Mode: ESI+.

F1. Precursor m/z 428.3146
93.0711 : 9
107.0359 : 11 "C6H5NO+•"
109.1002 : 8 "C8H13+"
118.8707 : 9
120.0799 : 100 "C8H10N+"
121.0832 : 16
131.0480 : 17 "C9H7O+"
138.1364 : 8
142.9505 : 8
149.0613 : 11
161.1378 : 8
163.1429 : 8
165.0865 : 13
165.1246 : 8
166.0854 : 62 "C9H12NO2+"
171.1193 : 8
189.0033 : 8
221.0823 : 8
229.1553 : 8
271.1711 : 8
327.2220 : 13
426.2935 : 18
Call: A weak lead: FA 18:2 amide of phenylalanine, C27H41NO3, [M+H]+. RT = 9.9 min

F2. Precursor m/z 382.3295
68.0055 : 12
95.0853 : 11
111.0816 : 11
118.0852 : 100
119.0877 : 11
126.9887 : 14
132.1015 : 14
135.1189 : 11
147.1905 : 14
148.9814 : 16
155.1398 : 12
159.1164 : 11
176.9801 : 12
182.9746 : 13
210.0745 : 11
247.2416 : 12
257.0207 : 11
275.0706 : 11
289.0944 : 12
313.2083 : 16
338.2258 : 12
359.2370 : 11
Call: Ion formula probably C23H44NO3+. Much of the strong signal is not assigned to this ion. RT = 9.9 min

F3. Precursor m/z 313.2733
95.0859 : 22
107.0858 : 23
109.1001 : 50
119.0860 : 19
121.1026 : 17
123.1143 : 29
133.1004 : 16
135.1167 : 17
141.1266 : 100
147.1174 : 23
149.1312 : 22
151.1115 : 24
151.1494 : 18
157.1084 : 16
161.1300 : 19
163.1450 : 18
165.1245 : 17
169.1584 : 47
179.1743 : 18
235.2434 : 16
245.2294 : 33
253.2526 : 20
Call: Precursor loses C2H4O2 to 253.2526. Fragments with one fitting formula: 169.1584 C11H21O+, 107.0858 C8H11+, 95.0859 C7H11+. Formula: undetermined. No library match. RT = 10.1 min

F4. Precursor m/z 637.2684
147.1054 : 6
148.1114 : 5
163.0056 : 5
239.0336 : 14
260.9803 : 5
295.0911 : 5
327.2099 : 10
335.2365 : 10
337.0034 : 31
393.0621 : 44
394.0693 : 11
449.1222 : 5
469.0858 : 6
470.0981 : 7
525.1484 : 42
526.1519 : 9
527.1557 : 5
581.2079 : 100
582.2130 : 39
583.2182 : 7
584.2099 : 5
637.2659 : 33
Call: Precursor loses C4H8 to 581.2079. Fragments with one fitting formula: 148.1114 C10H14N+. Formula: undetermined. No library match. RT = 10.2 min

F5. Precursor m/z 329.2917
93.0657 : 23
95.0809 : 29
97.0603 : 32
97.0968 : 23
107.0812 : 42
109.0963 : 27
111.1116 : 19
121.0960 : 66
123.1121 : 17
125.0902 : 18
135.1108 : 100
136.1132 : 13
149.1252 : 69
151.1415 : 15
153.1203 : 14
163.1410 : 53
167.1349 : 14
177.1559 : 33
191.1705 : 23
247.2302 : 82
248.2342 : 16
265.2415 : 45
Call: Fragments with one fitting formula: 107.0812 C3H11N2O2+. Formula: undetermined. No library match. RT = 10.3 min

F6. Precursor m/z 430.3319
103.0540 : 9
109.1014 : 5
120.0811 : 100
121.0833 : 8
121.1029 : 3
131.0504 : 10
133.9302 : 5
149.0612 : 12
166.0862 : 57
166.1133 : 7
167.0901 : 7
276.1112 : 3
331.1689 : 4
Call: Formula candidates: C27H44NO3+ 0.52. If right, neutral C27H43NO3, [M+H]+. Under C27H44NO3+: main product ions: 166.0862 C9H12NO2+, 120.0811 C8H10N+, 109.1014 C8H13+, 103.0540 C8H7+. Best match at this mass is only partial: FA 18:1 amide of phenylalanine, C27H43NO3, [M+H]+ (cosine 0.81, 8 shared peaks). RT = 10.4 min

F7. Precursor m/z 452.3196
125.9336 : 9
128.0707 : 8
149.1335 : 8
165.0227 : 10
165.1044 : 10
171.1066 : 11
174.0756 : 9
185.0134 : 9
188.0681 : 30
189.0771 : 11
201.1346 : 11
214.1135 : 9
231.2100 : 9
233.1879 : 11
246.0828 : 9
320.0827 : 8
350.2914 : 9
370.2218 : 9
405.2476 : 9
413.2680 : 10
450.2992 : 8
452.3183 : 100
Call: Fragments with one fitting formula: 128.0707 C6H10NO2+. Formula: undetermined. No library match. RT = 10.4 min

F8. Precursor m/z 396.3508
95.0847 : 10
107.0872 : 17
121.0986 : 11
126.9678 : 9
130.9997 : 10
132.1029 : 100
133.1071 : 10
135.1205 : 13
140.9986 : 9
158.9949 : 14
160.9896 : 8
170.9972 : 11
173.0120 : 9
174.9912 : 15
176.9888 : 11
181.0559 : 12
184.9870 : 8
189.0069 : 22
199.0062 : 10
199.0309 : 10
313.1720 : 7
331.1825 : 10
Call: Fragments with one fitting formula: 95.0847 C7H11+. Formula: undetermined. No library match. RT = 10.4 min

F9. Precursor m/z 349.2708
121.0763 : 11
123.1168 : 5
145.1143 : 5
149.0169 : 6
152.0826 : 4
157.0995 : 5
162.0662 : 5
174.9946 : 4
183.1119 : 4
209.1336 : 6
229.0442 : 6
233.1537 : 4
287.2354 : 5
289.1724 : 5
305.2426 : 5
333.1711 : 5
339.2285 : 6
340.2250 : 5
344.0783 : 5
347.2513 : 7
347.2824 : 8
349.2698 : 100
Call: Fragments with one fitting formula: 123.1168 C9H15+, 121.0763 C7H9N2+. Formula: undetermined. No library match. RT = 10.7 min

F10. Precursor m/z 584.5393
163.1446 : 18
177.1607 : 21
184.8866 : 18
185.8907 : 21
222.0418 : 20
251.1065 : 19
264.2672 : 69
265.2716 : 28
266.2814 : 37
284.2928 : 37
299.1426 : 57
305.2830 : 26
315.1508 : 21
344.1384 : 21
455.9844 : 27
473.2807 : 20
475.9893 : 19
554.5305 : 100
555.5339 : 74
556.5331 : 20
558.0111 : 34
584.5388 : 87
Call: Precursor loses CH2O to 554.5305. Formula candidates: C39H70NO2+ 0.65. If right, neutral C39H69NO2, [M+H]+. Under C39H70NO2+: main product ions: 554.5305 C38H68NO+, 305.2830 C21H37O+, 284.2928 C18H38NO+, 264.2672 C18H34N+. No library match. RT = 12.6 min

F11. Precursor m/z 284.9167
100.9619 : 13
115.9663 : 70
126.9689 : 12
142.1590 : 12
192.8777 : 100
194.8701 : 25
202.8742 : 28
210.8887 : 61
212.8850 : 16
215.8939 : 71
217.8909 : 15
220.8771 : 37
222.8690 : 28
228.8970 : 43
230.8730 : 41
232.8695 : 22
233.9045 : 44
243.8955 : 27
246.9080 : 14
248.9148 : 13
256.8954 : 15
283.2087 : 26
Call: Reads as inorganic or metal-containing ion. RT = 14.1 min

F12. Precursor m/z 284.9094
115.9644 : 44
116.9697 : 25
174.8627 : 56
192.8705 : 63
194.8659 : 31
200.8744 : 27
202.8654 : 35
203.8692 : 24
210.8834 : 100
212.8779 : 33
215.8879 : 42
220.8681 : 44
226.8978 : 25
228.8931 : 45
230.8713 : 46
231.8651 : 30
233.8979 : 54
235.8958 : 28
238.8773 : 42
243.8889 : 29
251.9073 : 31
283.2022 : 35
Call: Reads as inorganic or metal-containing ion. RT = 14.5 min

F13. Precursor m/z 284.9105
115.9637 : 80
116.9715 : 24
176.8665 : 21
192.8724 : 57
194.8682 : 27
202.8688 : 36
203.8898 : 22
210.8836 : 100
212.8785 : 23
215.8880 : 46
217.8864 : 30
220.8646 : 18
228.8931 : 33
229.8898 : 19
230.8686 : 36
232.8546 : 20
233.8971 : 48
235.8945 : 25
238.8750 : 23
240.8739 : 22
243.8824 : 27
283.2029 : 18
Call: Reads as inorganic or metal-containing ion. RT = 15.3 min

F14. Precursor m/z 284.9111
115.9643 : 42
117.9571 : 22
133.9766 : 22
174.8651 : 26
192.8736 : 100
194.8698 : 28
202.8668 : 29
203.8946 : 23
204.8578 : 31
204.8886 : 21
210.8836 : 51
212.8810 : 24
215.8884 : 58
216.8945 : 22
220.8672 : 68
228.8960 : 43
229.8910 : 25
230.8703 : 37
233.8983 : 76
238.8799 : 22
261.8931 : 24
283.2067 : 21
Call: Reads as inorganic or metal-containing ion. RT = 16.0 min

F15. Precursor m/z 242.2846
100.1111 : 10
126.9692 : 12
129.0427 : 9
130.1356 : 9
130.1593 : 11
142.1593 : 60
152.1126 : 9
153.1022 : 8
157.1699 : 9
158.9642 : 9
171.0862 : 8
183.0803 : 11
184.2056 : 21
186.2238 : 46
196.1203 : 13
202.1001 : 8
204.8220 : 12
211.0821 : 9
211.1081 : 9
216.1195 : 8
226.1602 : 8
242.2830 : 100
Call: The ion is C16H36N+. RT = 16.2 min

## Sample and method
Organism: Homo sapiens
Instrument: maXis
Preparation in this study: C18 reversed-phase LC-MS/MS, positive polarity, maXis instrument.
Material: stool
Method: C18 LC-MS/MS, positive mode, maXis
Clinical group: inflammatory bowel disease
Project: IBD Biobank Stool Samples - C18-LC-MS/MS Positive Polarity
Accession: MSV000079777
